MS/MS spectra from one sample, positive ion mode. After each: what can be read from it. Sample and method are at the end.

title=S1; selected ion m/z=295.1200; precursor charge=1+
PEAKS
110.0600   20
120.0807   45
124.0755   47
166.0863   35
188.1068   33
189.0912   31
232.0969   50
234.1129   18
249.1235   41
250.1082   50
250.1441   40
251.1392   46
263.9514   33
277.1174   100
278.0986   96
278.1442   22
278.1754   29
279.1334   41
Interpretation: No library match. No confident formula. By mass alone: 120.0807 C8H10N+. Retention time: 166 s.

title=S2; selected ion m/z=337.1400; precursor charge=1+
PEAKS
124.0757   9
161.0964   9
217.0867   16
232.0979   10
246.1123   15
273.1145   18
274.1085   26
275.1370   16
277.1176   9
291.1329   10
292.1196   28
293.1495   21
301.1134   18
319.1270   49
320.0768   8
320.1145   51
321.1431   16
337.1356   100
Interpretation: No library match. Candidate ion formulas, none certain: C16H21N2O6+ (82% of fragment height). The first would be C16H20N2O6 as [M+H]+. Assuming C16H21N2O6+: assigned ions: 320.1145 C16H18NO6+, 319.1270 C16H19N2O5+, 293.1495 C15H21N2O4+, 292.1196 C15H18NO5+, 291.1329 C15H19N2O4+, 277.1176 C14H17N2O4+, 274.1085 C15H16NO4+, 246.1123 C14H16NO3+, 232.0979 C13H14NO3+, 217.0867 C13H13O3+, 161.0964 C11H13O+, 124.0757 C7H10NO+. Mass differences fit NH3 to 320.1145, CO2 to 293.1495, CH3NO to 292.1196, C2H4O2 to 277.1176. Retention time: 166 s.

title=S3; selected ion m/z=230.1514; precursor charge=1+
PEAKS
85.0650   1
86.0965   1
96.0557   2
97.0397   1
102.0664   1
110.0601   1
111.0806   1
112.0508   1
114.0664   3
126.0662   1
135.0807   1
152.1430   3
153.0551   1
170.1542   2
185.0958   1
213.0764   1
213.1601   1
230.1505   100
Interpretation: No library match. No confident formula. By mass alone: 152.1430 C10H18N+, 97.0397 C4H5N2O+, 86.0965 C5H12N+. Retention time: 167 s.

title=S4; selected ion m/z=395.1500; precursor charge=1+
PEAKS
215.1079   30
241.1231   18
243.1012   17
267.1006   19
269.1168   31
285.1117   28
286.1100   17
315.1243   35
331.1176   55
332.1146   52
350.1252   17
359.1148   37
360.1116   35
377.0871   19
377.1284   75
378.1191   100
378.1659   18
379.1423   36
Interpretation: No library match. No confident formula. Mass differences fit H2O + NH3 to 360.1116. Retention time: 168 s.

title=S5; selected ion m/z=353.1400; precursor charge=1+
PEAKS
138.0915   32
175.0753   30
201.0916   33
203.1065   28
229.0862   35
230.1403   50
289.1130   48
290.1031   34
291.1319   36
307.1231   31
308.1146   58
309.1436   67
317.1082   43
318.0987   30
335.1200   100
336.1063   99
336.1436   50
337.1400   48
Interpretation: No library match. No confident formula. Retention time: 168 s.

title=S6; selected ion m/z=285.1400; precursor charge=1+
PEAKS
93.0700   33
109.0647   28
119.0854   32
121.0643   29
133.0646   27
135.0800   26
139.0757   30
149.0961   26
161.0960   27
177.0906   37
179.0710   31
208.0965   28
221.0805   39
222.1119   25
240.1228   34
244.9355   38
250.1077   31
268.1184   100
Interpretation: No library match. No confident formula. By mass alone: 119.0854 C9H11+, 93.0700 C7H9+. Retention time: 168 s.

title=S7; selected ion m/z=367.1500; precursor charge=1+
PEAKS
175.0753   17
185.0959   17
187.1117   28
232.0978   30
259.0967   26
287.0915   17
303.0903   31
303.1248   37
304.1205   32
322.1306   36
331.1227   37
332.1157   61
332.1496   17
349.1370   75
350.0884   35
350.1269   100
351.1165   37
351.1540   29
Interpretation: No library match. No confident formula. Mass differences fit CH3NO to 322.1306. Retention time: 168 s.

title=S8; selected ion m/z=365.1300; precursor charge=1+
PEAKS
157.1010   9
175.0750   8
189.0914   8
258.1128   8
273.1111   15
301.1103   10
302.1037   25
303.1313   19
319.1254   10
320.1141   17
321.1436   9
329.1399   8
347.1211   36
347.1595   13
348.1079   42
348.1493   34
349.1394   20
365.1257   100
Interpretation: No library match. No confident formula. Mass differences fit H2O to 347.1211, CH2O2 to 319.1254. By mass alone: 157.1010 C12H13+. Retention time: 168 s.

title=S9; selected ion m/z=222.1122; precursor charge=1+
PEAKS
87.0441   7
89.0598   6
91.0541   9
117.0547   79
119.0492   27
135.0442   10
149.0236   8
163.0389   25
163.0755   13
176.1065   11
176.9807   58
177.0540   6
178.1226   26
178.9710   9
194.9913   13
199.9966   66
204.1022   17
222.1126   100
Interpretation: Ion formula C12H16NO3+; adduct and structure open. This scan alone may not settle the call. (p = 0.95). Retention time: 170 s.
Assigned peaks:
87.0441: C4H7O2+
91.0541: C7H7+
117.0547: C5H9O3+
119.0492: C8H7O+
135.0442: C8H7O2+ (loss of C4H9NO)
149.0236: C8H5O3+ (loss of C4H11N)
163.0389: C9H7O3+ (loss of C3H9N)
163.0755: C10H11O2+ (loss of C2H5NO)
176.1065: C11H14NO+ (loss of CH2O2)
177.0540: C10H9O3+ (loss of C2H7N)
178.1226: C11H16NO+ (loss of CO2)
204.1022: C12H14NO2+ (loss of H2O)
222.1126: C12H16NO3+ precursor

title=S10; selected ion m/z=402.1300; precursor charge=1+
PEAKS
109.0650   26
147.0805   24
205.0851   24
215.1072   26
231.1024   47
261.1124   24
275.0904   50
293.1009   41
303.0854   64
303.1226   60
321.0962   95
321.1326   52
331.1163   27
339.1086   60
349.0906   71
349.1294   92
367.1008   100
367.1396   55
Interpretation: Likely metal adduct ion. (p = 0.51). Retention time: 170 s.

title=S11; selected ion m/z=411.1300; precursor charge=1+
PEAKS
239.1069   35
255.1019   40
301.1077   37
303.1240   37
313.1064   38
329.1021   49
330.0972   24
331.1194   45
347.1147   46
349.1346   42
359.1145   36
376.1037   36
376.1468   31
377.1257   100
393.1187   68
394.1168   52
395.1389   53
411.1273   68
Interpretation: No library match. No confident formula. Mass differences fit H2O to 393.1187, CH2O2 + H2O to 347.1147. Retention time: 171 s.

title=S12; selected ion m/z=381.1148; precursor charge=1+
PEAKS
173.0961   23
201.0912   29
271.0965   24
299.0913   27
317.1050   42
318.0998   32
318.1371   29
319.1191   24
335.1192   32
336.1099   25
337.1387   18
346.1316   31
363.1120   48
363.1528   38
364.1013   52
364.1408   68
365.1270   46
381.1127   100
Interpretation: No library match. No confident formula. Retention time: 172 s.

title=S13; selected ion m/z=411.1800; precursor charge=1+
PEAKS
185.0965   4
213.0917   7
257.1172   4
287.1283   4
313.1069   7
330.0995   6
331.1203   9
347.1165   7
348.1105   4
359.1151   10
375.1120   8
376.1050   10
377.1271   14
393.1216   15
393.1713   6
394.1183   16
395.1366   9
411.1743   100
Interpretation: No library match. No confident formula. Mass differences fit H2O to 393.1713. Retention time: 173 s.

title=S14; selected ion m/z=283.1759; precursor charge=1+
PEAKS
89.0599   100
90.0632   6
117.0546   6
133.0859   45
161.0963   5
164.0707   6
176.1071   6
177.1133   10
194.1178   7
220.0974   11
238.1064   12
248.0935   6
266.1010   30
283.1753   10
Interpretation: [M+H]+ of C12H26O7, probably Hexaethylene glycol, OCCOCCOCCOCCOCCOCCO. Class: Organooxygen compounds. (p = 0.79). Retention time: 173 s.
Assigned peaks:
89.0599: C4H9O2+ from *CCOCCO
117.0546: C5H9O3+
133.0859: C6H13O3+ from *CCOCCOCCO
177.1133: C8H17O4+ from *CCOCCOCCOCCO
283.1753: C12H27O7+ precursor
Structure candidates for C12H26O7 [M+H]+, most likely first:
Hexaethylene glycol, OCCOCCOCCOCCOCCOCCO 0.79
something else 0.21

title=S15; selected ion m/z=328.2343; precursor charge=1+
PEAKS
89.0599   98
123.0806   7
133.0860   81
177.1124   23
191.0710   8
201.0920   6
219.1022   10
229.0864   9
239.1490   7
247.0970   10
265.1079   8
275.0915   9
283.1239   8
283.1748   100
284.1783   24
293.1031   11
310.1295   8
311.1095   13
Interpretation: Tentatively CCOCCOCCOCCOCCOCCOCCO (C14H30O7, [M+NH4]+). Class: Organooxygen compounds. (p = 0.58). Retention time: 174 s.
Assigned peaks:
89.0599: C4H9O2+
123.0806: C8H11O+
133.0860: C6H13O3+
177.1124: C8H17O4+
239.1490: C10H23O6+ (loss of C4H11NO)
283.1748: C12H27O7+ (loss of C2H7N)
Structure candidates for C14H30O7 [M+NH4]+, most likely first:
CCOCCOCCOCCOCCOCCOCCO 0.58
something else 0.42

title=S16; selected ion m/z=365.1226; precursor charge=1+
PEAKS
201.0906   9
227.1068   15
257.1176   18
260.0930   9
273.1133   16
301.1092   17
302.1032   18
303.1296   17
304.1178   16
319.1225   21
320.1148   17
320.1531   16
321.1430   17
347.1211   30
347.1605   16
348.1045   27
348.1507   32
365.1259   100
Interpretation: Best ion formula, uncertain: C18H21O8+. The call may need more than this one scan. Retention time: 174 s.

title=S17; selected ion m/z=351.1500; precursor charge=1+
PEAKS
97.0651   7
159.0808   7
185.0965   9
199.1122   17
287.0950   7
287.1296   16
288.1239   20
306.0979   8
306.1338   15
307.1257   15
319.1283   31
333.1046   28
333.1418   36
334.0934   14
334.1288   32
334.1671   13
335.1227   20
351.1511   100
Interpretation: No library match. No confident formula. Retention time: 175 s.

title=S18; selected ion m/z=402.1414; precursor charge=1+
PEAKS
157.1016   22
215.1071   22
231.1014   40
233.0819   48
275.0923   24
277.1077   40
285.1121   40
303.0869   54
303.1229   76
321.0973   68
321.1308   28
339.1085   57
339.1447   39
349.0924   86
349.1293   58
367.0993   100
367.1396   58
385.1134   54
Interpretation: Ion C17H24NO10+, likely [M+NH4]+ of C17H20O10; structure open. (p = 0.94). Retention time: 176 s.
Assigned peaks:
157.1016: C12H13+
215.1071: C14H15O2+
231.1014: C14H15O3+
233.0819: C13H13O4+
275.0923: C15H15O5+
277.1077: C15H17O5+
303.0869: C16H15O6+ (loss of CH9NO4)
321.0973: C16H17O7+ (loss of CH7NO3)
339.1085: C16H19O8+ (loss of CH5NO2)
349.0924: C17H17O8+ (loss of 2 H2O + NH3)
385.1134: C17H21O10+ (loss of NH3)

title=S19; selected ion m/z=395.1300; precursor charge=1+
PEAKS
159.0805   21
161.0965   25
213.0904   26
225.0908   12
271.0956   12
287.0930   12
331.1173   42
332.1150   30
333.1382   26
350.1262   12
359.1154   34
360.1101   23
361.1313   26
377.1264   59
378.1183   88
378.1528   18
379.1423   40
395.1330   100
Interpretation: Best ion formula, uncertain: C19H23O9+. This scan alone may not settle the call. Retention time: 178 s.

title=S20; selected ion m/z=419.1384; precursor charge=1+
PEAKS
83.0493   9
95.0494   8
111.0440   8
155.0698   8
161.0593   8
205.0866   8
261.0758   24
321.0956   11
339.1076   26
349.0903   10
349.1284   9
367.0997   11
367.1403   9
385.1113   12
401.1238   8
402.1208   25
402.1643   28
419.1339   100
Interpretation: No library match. No confident formula. Retention time: 178 s.

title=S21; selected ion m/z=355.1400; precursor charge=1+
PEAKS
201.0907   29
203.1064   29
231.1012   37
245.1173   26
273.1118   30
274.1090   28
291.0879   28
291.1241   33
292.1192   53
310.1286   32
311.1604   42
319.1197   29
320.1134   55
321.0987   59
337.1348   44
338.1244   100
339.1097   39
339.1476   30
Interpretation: Likely metal adduct ion. (p = 0.67). Retention time: 179 s.

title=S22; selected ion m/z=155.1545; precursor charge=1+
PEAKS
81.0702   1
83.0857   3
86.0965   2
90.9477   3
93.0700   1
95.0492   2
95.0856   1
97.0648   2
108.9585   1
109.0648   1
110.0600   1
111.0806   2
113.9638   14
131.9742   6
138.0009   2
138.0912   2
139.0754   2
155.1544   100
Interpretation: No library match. No confident formula. By mass alone: 95.0856 C7H11+, 86.0965 C5H12N+, 83.0857 C6H11+, 81.0702 C6H9+. Retention time: 181 s.

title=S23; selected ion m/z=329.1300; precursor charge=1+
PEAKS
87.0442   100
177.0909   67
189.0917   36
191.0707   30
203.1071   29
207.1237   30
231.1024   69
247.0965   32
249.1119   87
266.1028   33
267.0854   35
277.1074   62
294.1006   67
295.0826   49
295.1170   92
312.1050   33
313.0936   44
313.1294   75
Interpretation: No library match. No confident formula. Mass differences fit NH3 to 312.1050. By mass alone: 87.0442 C4H7O2+. Retention time: 181 s.

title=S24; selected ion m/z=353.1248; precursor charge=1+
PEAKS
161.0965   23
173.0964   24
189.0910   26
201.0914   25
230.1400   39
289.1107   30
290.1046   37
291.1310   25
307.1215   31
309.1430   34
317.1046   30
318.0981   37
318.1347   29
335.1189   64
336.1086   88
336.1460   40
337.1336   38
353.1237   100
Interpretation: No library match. No confident formula. Mass differences fit 2 H2O to 317.1046, CH2O2 to 307.1215, CH2O2 + H2O to 289.1107. Retention time: 182 s.

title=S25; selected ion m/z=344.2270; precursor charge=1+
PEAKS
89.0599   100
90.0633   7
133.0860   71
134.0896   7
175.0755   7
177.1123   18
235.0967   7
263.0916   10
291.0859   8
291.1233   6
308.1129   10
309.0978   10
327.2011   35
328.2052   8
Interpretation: Likely heptaethylene glycol, OCCOCCOCCOCCOCCOCCOCCO or a close isomer (C14H30O8, [M+NH4]+). (p = 0.87). Retention time: 183 s.
Assigned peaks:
89.0599: C4H9O2+
133.0860: C6H13O3+
175.0755: C11H11O2+
177.1123: C8H17O4+
327.2011: C14H31O8+ (loss of NH3)
Structure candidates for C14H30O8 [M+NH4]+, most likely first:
heptaethylene glycol, OCCOCCOCCOCCOCCOCCOCCO 0.14
something else 0.86

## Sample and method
Source given for the study: environmental samples
Instrument: Q Exactive
Preparation in this study: Seawater extracted on PPL solid-phase cartridges, eluted with methanol; LC-MS/MS in positive mode on a Q Exactive.
Extract: PPL solid-phase extraction
Method: positive mode
Material: seawater dissolved organic matter
Data set: Marine DOM Hawaii K-Bay Survey
Tags: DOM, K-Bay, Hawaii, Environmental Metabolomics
